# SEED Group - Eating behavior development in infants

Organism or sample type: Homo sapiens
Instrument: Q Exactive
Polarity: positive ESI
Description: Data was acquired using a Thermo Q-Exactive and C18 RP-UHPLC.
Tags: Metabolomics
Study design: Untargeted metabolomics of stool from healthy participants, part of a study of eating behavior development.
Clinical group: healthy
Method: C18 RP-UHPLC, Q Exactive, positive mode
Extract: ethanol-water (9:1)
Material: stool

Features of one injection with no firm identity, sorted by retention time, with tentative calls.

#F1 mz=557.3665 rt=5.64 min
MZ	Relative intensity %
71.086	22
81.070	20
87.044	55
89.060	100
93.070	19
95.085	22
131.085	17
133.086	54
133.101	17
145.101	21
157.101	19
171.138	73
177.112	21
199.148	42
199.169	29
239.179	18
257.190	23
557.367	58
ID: Tentative formulas, best first: C30H53O9+ 0.34. Low-mass fragments fit 171.138 C10H19O2+, 157.101 C12H13+, 145.101 C11H13+, 131.085 C10H11+, 95.085 C7H11+, 93.070 C7H9+, 89.060 C4H9O2+, 87.044 C4H7O2+, 81.070 C6H9+, 71.086 C5H11+. Possible markers: 89.060 (polyethylene glycol unit).

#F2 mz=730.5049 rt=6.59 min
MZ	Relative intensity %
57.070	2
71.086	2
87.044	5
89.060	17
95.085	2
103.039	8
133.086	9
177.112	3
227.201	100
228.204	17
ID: Tentative formulas, best first: C46H68NO6+ 0.11. Low-mass fragments fit 103.039 C4H7O3+, 89.060 C4H9O2+. Possible markers: 89.060 (polyethylene glycol unit).

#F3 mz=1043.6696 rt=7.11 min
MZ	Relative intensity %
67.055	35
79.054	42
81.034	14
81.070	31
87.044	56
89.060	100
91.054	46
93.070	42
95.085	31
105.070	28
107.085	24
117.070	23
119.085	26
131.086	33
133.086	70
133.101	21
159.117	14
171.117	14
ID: Low-mass fragments fit 171.117 C13H15+, 159.117 C12H15+, 131.086 C10H11+, 119.085 C9H11+, 117.070 C9H9+, 107.085 C8H11+, 105.070 C8H9+, 95.085 C7H11+, 93.070 C7H9+, 91.054 C7H7+, 89.060 C4H9O2+, 87.044 C4H7O2+, 81.070 C6H9+, 81.034 C5H5O+, 79.054 C6H7+, 67.055 C5H7+. Possible markers: 91.054 (benzyl or tropylium), 89.060 (polyethylene glycol unit).
